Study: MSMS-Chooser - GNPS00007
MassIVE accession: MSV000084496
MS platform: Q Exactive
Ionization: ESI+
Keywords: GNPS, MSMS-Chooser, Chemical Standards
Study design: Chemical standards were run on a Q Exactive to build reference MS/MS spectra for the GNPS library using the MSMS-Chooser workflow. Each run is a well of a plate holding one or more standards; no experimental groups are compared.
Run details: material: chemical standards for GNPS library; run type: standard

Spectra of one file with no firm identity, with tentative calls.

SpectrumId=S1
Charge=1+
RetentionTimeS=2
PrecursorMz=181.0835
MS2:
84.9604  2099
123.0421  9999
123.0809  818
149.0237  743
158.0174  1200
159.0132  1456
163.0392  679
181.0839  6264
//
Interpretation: Best ion formula, uncertain: C8H14NaO3+. Confidence 0.87.
Structure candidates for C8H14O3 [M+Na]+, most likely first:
  1-hydroxypropyl 2-methylbut-2-enoate, CC=C(C)C(=O)OC(O)CC (27%)
  4-hydroxy-4-methylheptane-2,6-dione, CC(=O)CC(C)(O)CC(C)=O (9%)
  1-hydroxypropyl 3-methylbut-2-enoate, CCC(O)OC(=O)C=C(C)C (7%)
  6-hydroxy-6-methylheptane-2,4-dione, CC(=O)CC(=O)CC(C)(C)O (6%)
  other (51%)
Peak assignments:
  m/z 181.0839 precursor
  m/z 123.0809 C8H11O+ (H3NaO2 lost)
  m/z 123.0421 C5H8NaO2+ (C3H6O lost)

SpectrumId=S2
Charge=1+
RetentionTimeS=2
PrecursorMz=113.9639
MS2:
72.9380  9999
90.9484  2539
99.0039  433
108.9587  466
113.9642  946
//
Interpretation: Reads as iron adduct ion (FeC2H4NO+). Confidence 0.97.

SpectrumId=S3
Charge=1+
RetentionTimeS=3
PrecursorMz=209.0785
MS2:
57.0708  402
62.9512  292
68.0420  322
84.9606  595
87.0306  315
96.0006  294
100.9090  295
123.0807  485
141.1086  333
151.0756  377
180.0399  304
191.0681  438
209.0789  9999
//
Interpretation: Best ion formula, uncertain: C9H14NaO4+. The call may need more than this one scan.

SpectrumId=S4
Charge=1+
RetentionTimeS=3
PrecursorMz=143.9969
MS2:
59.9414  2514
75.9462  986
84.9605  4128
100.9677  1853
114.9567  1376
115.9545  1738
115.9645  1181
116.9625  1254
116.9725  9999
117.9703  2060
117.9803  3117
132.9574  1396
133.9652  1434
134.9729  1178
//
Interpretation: Likely inorganic or metal-containing ion. Confidence 0.80.

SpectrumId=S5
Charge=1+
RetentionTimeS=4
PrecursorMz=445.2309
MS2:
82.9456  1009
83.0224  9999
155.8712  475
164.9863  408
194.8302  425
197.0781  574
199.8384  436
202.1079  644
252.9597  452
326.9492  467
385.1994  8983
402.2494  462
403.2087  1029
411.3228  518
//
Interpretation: Candidate ion formulas, none certain: C22H34N2NaO6+ (47% of fragment height).

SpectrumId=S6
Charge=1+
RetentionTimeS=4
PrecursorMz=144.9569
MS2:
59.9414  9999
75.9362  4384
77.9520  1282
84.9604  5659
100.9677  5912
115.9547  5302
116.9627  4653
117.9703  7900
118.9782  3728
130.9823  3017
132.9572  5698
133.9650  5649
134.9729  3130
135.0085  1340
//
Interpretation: Likely inorganic or metal-containing ion. Confidence 0.80.

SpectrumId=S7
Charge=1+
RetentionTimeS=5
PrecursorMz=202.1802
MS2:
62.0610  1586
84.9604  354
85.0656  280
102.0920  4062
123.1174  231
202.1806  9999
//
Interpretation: Likely 4-Hydroxy-1-(2-hydroxyethyl)-2,2,6,6-tetramethylpiperidine, CC1(C)CC(O)CC(C)(C)N1CCO (C11H23NO2, [M+H]+). Confidence 0.78.
Structure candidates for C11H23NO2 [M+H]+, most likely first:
  4-Hydroxy-1-(2-hydroxyethyl)-2,2,6,6-tetramethylpiperidine, CC1(C)CC(O)CC(C)(C)N1CCO (78%)
  1-(2-hydroxyethyl)-2,2,5,6-tetramethylpiperidin-4-ol, CC1C(O)CC(C)(C)N(CCO)C1C (4%)
  1-(2-hydroxyethyl)-2,2,5,5-tetramethylpiperidin-4-ol, CC1(C)CN(CCO)C(C)(C)CC1O (4%)
  other (14%)
Peak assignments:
  m/z 202.1806 precursor
  m/z 123.1174 C9H15+ (C2H9NO2 lost)
  m/z 102.0920 C5H12NO+ (C6H12O lost)
  m/z 85.0656 C5H9O+ (C6H15NO lost)
  m/z 62.0610 C2H8NO+ (C9H16O lost)

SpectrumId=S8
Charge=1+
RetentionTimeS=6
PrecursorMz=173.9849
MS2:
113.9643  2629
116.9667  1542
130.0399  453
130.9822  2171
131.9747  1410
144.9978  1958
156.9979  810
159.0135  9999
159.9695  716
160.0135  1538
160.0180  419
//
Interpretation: Likely inorganic or metal-containing ion. Confidence 0.80.

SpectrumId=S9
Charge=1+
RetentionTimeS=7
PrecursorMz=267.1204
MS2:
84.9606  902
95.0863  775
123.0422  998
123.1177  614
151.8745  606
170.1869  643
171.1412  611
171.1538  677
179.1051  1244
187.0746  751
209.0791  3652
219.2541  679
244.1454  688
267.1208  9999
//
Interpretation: Best ion formula, uncertain: C12H20NaO5+. Confidence 0.73.
Peak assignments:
  m/z 267.1208 precursor
  m/z 209.0791 C9H14NaO4+ (C3H6O lost)
  m/z 179.1051 C9H16NaO2+ (C3H4O3 lost)
  m/z 123.1177 C9H15+ (C3H5NaO5 lost)
  m/z 123.0422 C5H8NaO2+ (C7H12O3 lost)
  m/z 95.0863 C7H11+ (C5H9NaO5 lost)

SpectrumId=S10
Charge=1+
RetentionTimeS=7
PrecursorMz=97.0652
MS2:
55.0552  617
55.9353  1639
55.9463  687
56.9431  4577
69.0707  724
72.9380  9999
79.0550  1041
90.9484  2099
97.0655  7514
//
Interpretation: Best ion formula, uncertain: C6H9O+. The call may need more than this one scan. Some main peaks are unassigned, so the spectrum may be mixed.

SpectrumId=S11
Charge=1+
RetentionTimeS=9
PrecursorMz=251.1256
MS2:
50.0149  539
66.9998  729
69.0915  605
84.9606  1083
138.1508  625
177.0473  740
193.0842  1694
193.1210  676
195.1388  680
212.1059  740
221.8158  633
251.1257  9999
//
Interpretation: Best ion formula, uncertain: C12H20NaO4+.

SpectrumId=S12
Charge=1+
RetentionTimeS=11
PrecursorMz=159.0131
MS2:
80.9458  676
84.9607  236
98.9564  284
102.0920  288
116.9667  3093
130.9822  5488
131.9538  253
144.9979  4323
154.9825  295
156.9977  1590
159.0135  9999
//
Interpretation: Likely inorganic or metal-containing ion. Confidence 0.80.

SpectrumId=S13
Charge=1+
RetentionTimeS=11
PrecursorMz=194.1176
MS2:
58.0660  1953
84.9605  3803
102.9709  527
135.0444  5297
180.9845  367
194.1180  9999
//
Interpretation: [M]+ of C11H16NO2; best candidate, uncertain: (4-carboxyphenyl)methyl-trimethylazanium, C[N+](C)(C)Cc1ccc(C(=O)O)cc1. Confidence 0.53.
Structure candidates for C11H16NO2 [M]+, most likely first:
  (4-carboxyphenyl)methyl-trimethylazanium, C[N+](C)(C)Cc1ccc(C(=O)O)cc1 (53%)
  (3-carboxyphenyl)methyl-trimethylazanium, C[N+](C)(C)Cc1cccc(C(=O)O)c1 (5%)
  other (42%)
Peak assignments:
  m/z 194.1180 precursor
  m/z 135.0444 C8H7O2+ (C3H9N lost)
  m/z 58.0660 C3H8N+ (C8H8O2 lost)

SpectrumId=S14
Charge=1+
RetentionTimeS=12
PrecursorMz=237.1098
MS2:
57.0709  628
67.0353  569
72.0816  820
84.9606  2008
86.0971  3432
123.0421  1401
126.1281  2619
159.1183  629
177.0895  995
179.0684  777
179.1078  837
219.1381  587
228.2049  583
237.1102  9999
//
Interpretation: Neutral losses: C2H4O2 to 177.0895. Low-mass fragments fit 72.0816 C4H10N+.

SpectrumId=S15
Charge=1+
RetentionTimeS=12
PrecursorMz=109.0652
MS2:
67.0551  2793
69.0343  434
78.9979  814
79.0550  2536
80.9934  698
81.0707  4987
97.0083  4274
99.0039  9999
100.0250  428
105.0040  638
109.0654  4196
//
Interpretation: The ion is C7H9O+.
